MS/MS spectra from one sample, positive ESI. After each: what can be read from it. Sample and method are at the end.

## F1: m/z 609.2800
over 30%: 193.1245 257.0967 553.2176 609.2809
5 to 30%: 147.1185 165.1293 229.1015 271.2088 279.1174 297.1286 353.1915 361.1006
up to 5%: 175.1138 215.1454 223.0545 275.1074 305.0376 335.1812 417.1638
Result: Losses from the precursor: C4H8 to 553.2176. Fragments with one fitting formula: 165.1293 C11H17O+, 147.1185 C11H15+. Eluted at 32.6 min.

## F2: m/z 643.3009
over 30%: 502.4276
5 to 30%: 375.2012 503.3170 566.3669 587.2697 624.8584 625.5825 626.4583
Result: Tentative composition C33H50NaO7P2+. This ion alone may not settle the call. Eluted at 32.7 min.

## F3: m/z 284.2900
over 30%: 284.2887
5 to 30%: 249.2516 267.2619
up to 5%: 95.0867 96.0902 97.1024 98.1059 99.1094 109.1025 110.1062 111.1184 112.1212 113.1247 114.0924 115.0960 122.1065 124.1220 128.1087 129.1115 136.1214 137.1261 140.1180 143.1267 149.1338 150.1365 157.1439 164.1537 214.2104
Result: Not annotated. Eluted at 32.9 min.

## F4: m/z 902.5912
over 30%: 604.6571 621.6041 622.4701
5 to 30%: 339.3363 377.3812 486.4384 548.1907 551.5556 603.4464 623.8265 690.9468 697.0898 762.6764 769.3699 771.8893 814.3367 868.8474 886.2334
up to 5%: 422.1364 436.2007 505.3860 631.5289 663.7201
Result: Tentative composition C47H84NO15+. Eluted at 33.0 min.

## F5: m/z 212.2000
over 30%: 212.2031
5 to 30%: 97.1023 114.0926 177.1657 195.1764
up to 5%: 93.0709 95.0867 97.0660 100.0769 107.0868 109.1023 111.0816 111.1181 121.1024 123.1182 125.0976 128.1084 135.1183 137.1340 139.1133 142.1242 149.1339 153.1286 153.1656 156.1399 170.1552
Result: C13H26NO+; most likely C13H25NO as [M+H]+. No structure assigned. (p = 0.86). Eluted at 33.0 min.
Fragment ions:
  95.0867: C7H11+ (C6H15NO lost)
  97.0660: C6H9O+ (C7H17N lost)
  97.1023: C7H13+ (C6H13NO lost)
  100.0769: C5H10NO+ (C8H16 lost)
  107.0868: C8H11+ (C5H15NO lost)
  109.1023: C8H13+ (C5H13NO lost)
  111.0816: C7H11O+ (C6H15N lost)
  111.1181: C8H15+ (C5H11NO lost)
  114.0926: C6H12NO+ (C7H14 lost)
  123.1182: C9H15+ (C4H11NO lost)
  125.0976: C8H13O+ (C5H13N lost)
  128.1084: C7H14NO+ (C6H12 lost)
  135.1183: C10H15+ (C3H11NO lost)
  137.1340: C10H17+ (C3H9NO lost)
  139.1133: C9H15O+ (C4H11N lost)
  142.1242: C8H16NO+ (C5H10 lost)
  153.1656: C11H21+ (C2H5NO lost)
  156.1399: C9H18NO+ (C4H8 lost)
  177.1657: C13H21+ (H2O + NH3 lost)
  195.1764: C13H23O+ (NH3 lost)
  212.2031: C13H26NO+ (precursor)

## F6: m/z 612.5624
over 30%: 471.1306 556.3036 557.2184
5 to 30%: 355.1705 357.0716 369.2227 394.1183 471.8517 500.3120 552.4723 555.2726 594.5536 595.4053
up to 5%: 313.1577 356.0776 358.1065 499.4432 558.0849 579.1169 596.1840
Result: Tentative composition C37H74NO5+. Much of the strong signal is not assigned to this ion. Eluted at 33.0 min.

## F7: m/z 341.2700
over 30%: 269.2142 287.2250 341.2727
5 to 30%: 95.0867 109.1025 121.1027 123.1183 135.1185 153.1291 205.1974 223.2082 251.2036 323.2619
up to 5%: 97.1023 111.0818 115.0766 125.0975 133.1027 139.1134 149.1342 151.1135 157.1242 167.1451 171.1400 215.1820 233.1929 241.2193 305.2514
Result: Ranked ion formulas (unconfirmed): C20H37O4+ (93% of fragment height). If right, neutral C20H36O4, [M+H]+. Assuming C20H37O4+: main product ions: 323.2619 C20H35O3+, 287.2250 C16H31O4+, 269.2142 C16H29O3+, 251.2036 C16H27O2+, 223.2082 C15H27O+, 205.1974 C15H25+, 153.1291 C10H17O+, 149.1342 C11H17+, 139.1134 C9H15O+, 135.1185 C10H15+, 123.1183 C9H15+, 121.1027 C9H13+, 109.1025 C8H13+, 95.0867 C7H11+. Eluted at 33.5 min.

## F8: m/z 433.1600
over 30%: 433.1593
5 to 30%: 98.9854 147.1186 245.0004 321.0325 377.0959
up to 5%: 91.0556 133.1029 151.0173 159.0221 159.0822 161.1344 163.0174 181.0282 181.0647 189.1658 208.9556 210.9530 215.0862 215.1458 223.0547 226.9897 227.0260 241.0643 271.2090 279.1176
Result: Fragments with one fitting formula: 161.1344 C12H17+, 147.1186 C11H15+. Eluted at 33.7 min.

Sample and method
Sample origin: Mus musculus
Instrument: LTQ Orbitrap Velos
Preparation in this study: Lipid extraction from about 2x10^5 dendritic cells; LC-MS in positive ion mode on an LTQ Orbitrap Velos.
Material: dendritic cells
Method: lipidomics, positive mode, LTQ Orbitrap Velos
Treatment: mock inoculum
Time: 24 h
Study: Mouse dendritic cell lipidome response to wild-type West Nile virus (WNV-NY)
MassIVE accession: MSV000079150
